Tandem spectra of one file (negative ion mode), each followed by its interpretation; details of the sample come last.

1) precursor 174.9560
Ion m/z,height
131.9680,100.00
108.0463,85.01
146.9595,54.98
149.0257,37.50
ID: Tentative composition CH5O6P2-. Some main peaks are unassigned, so the spectrum may be mixed. The spectrum may be mixed. It comes off at 312 s. Collision energy 15.

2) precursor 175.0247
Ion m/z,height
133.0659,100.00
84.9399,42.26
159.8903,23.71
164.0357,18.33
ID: Tentative composition C6H7O6-. Some main peaks are unassigned, so the spectrum may be mixed. It comes off at 446 s. Collision energy 15.

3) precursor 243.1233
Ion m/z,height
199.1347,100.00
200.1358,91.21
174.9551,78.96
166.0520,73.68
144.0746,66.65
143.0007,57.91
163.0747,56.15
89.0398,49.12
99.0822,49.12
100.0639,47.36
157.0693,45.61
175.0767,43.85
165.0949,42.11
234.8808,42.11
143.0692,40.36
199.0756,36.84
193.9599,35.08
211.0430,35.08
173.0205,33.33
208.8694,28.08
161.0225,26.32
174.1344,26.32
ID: Tentative composition C12H19O5-. Some main peaks are unassigned, so the spectrum may be mixed. It comes off at 318 s. Collision energy 15.

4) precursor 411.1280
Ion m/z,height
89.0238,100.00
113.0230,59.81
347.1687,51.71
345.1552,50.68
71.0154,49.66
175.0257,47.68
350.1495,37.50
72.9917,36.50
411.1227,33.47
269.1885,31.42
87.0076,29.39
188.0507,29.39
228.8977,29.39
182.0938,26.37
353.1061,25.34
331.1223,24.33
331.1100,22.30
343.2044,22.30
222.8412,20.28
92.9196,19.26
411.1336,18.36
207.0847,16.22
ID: No confident match or formula. It comes off at 325 s. Collision energy 15.

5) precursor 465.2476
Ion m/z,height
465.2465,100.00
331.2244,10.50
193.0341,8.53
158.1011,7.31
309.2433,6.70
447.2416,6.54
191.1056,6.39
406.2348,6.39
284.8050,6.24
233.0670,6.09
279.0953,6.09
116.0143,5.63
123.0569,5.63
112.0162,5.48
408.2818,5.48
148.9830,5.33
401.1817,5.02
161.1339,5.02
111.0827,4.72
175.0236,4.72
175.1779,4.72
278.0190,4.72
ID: Tentative composition C25H37O8-. This scan alone may not settle the call. It comes off at 443 s. Collision energy 15.

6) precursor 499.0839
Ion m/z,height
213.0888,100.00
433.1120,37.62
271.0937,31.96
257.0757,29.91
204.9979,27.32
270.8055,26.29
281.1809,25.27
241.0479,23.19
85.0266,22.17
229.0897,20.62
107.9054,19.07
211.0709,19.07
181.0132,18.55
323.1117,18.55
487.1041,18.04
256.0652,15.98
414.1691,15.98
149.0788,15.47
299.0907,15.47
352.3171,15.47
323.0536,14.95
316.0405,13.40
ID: Tentative composition C22H20NaO12-. Another ion of the same compound would help confirm this. It comes off at 320 s. Collision energy 15.

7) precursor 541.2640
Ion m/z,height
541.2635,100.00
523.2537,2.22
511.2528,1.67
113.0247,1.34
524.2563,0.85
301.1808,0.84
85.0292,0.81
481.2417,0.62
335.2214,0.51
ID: Tentative composition C27H41O11-. This scan alone may not settle the call. It comes off at 362 s. Collision energy 15.
Assigned peaks: 85.0292 C4H5O2-; 113.0247 C5H5O3-; 301.1808 C19H25O3-; 335.2214 C20H31O4-; 481.2417 C25H37O9- (C2H4O2 lost); 511.2528 C26H39O10- (CH2O lost); 523.2537 C27H39O10- (H2O lost); 541.2635 precursor

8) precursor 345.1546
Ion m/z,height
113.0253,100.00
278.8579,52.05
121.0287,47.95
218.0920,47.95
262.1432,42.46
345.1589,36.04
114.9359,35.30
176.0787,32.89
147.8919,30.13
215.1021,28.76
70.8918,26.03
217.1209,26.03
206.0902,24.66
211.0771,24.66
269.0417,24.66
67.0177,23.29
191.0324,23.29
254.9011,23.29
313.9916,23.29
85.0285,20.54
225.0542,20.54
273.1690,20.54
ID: Tentative composition C16H25O8-. This scan alone may not settle the call. Some main peaks are unassigned, so the spectrum may be mixed. It comes off at 321 s. Collision energy 15.

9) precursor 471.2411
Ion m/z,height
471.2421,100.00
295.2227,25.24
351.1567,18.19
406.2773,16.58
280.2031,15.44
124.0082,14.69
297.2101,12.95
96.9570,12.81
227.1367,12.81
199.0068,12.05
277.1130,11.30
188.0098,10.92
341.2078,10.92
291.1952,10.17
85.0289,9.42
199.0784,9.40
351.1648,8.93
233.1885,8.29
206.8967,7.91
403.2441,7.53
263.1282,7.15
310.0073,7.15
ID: Ion formula C24H39O7S-; adduct and structure open. This scan alone may not settle the call. It comes off at 440 s. Collision energy 15.

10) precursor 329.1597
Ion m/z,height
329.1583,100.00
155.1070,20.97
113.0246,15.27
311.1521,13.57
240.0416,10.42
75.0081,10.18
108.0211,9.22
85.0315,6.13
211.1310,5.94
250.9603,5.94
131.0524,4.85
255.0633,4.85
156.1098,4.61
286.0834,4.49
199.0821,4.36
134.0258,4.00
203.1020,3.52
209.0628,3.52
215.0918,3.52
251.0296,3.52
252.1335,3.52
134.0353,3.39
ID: Tentative composition C16H25O7-. This scan alone may not settle the call. It comes off at 393 s. Collision energy 15.

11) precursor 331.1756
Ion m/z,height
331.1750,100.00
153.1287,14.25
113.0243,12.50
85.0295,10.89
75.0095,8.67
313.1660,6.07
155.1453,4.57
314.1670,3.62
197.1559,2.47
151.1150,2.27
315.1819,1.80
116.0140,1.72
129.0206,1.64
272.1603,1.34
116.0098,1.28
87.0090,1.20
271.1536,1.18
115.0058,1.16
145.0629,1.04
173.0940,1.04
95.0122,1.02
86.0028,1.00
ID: Tentatively CC1CCC(C(C)C)C(OC2OC(C(=O)O)C(O)C(O)C2O)C1 or a related isomer (C16H28O7, [M-H]-). It comes off at 422 s. Collision energy 15.
Ranked candidates for C16H28O7 [M-H]-: 35% CC1CCC(C(C)C)C(OC2OC(C(=O)O)C(O)C(O)C2O)C1; 65% other
Assigned peaks: 75.0095 C2H3O3-; 85.0295 C4H5O2-; 87.0090 C3H3O3-; 113.0243 C5H5O3-; 129.0206 C5H5O4-; 153.1287 C10H17O- (C6H10O6 lost); 155.1453 C10H19O- (C6H8O6 lost); 197.1559 C12H21O2- (C4H6O5 lost); 271.1536 C14H23O5- (C2H4O2 lost); 313.1660 C16H25O6- (H2O lost); 331.1750 precursor

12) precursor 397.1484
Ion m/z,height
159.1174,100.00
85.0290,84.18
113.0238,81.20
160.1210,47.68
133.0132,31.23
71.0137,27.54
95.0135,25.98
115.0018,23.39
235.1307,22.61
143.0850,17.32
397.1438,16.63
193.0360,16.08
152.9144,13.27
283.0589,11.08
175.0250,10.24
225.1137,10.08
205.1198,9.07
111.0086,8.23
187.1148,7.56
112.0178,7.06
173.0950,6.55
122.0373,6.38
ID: Ion C19H25O9-, likely [M-H]- of C19H26O9; structure open. This scan alone may not settle the call. It comes off at 336 s. Collision energy 15.
Assigned peaks: 71.0137 C3H3O2-; 85.0290 C4H5O2-; 95.0135 C5H3O2-; 111.0086 C5H3O3-; 113.0238 C5H5O3-; 133.0132 C4H5O5-; 159.1174 C12H15-; 175.0250 C6H7O6-; 193.0360 C6H9O7-; 225.1137 C12H17O4- (C7H8O5 lost)

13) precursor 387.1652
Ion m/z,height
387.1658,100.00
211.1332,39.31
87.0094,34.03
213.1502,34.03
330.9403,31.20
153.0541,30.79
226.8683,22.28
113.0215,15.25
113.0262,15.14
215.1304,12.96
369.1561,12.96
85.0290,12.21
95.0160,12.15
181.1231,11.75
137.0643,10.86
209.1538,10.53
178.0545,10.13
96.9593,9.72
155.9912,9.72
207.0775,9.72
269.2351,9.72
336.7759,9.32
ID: Tentative composition C18H27O9-. It comes off at 358 s. Collision energy 15.

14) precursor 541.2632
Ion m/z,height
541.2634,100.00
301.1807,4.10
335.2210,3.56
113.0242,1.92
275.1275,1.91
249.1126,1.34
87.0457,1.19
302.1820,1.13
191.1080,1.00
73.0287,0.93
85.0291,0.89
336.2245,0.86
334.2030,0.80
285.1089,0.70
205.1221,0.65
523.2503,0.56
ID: Ion C27H41O11-, likely [M+CH3COO]- of C25H38O9; structure open. Another ion of the same compound would help confirm this. It comes off at 381 s. Collision energy 15.
Assigned peaks: 73.0287 C3H5O2-; 85.0291 C4H5O2-; 87.0457 C4H7O2-; 113.0242 C5H5O3-; 191.1080 C12H15O2-; 205.1221 C13H17O2-; 249.1126 C14H17O4-; 275.1275 C16H19O4-; 301.1807 C19H25O3-; 335.2210 C20H31O4-; 541.2634 precursor

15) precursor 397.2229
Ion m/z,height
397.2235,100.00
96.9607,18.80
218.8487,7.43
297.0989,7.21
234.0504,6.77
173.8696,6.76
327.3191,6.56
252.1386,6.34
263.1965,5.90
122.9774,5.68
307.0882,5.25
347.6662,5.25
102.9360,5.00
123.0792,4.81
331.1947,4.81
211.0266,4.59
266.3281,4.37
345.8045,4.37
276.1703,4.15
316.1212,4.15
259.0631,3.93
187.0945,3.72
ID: Tentative composition C21H33O7-. This scan alone may not settle the call. It comes off at 463 s. Collision energy 15.

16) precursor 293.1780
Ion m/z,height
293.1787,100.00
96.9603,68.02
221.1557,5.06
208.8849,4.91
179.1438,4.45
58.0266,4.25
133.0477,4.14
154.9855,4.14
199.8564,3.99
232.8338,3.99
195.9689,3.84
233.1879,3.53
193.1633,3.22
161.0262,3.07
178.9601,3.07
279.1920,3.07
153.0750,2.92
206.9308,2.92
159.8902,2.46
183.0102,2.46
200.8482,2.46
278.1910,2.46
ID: Ion C14H29O4S-, likely [M-H]- of C14H30O4S; structure open. Likely class: Organic sulfuric acids and derivatives. It comes off at 471 s. Collision energy 15.
Ranked candidates for C14H30O4S [M-H]-: 38% sodium-tetradecyl-sulfate, CCCCC(CC)CCC(CC(C)C)OS(=O)(=O)O; 6% tetradecan-2-yl hydrogen sulfate, CCCCCCCCCCCCC(C)OS(=O)(=O)O; 5% 7-methyltridecyl hydrogen sulfate, CCCCCCC(C)CCCCCCOS(=O)(=O)O; 5% tetradecan-3-yl hydrogen sulfate, CCCCCCCCCCCC(CC)OS(=O)(=O)O; 4% Myristyl sulfate, CCCCCCCCCCCCCCOS(=O)(=O)O; 42% other
Assigned peaks: 96.9603 HO4S- (C14H28 lost); 153.0750 C9H13S- (C5H16O4 lost); 179.1438 C12H19O- (C2H10O3S lost); 221.1557 C14H21O2- (H8O2S lost); 293.1787 precursor

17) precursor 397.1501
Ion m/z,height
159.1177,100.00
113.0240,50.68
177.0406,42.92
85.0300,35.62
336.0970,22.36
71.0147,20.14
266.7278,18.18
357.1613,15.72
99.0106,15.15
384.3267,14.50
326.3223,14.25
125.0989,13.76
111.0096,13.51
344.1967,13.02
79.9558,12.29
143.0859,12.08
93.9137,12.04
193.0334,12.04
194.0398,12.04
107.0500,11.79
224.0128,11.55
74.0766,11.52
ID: Tentative composition C19H25O9-. It comes off at 350 s. Collision energy 15.
Ranked candidates for C19H26O9 [M-H]-: 14% COc1ccc(CCC(=O)C(C)(C)OC2OC(C(=O)O)C(O)C(O)C2O)cc1; 5% COc1ccc(C(CC(=O)C(C)C)OC2OC(C(=O)O)C(O)C(O)C2O)cc1; 3% COc1ccc(CC(OC2OC(C(=O)O)C(O)C(O)C2O)C(=O)C(C)C)cc1; 78% other
Assigned peaks: 71.0147 C3H3O2-; 85.0300 C4H5O2-; 107.0500 C7H7O-; 111.0096 C5H3O3-; 113.0240 C5H5O3-; 143.0859 C11H11-; 159.1177 C12H15-; 177.0406 C6H9O6-

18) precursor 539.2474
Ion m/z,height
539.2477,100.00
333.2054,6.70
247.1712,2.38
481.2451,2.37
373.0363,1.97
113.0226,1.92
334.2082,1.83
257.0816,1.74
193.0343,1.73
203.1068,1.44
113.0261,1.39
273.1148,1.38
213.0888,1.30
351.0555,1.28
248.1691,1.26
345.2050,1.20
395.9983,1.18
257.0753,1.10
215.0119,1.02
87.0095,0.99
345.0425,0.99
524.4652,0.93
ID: No confident match or formula. It comes off at 385 s. Collision energy 15.

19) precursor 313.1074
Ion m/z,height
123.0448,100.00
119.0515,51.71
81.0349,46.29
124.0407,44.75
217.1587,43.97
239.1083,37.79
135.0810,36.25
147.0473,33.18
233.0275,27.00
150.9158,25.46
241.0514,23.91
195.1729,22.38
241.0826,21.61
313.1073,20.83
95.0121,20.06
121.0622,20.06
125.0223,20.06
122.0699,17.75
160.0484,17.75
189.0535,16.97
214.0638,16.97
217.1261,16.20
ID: Tentative composition C18H17O5-. It comes off at 331 s. Collision energy 15.

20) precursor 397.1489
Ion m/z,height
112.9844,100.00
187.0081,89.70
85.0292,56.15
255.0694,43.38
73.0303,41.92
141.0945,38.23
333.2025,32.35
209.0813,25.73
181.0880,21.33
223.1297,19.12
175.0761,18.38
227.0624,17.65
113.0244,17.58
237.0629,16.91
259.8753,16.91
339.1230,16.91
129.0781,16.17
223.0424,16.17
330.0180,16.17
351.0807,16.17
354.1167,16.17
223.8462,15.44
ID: Ion formula C19H25O9-; adduct and structure open. This scan alone may not settle the call. Some main peaks are unassigned, so the spectrum may be mixed. It comes off at 324 s. Collision energy 15.

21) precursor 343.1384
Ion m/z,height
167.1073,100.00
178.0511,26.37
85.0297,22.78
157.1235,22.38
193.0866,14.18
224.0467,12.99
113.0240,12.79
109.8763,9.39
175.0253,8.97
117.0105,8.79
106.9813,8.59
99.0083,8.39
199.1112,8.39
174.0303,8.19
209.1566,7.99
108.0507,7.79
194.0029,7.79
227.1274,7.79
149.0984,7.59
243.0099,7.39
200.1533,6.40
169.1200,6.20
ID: Tentative composition C16H23O8-. It comes off at 397 s. Collision energy 15.
Assigned peaks: 85.0297 C4H5O2-; 99.0083 C4H3O3-; 113.0240 C5H5O3-; 149.0984 C10H13O- (C6H10O7 lost); 157.1235 C9H17O2- (C7H6O6 lost); 167.1073 C10H15O2- (C6H8O6 lost); 175.0253 C6H7O6- (C10H16O2 lost); 193.0866 C11H13O3- (C5H10O5 lost); 209.1566 C13H21O2- (C3H2O6 lost); 227.1274 C12H19O4- (C4H4O4 lost)

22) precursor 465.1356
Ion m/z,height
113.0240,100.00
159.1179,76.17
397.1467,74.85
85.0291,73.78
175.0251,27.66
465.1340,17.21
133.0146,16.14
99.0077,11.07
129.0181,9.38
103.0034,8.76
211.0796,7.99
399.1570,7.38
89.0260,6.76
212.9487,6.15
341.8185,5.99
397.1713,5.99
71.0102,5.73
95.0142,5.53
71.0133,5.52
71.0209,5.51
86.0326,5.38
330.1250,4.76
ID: Not annotated. It comes off at 337 s. Collision energy 15.

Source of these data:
MS platform: Waters SYNAPT G2-S
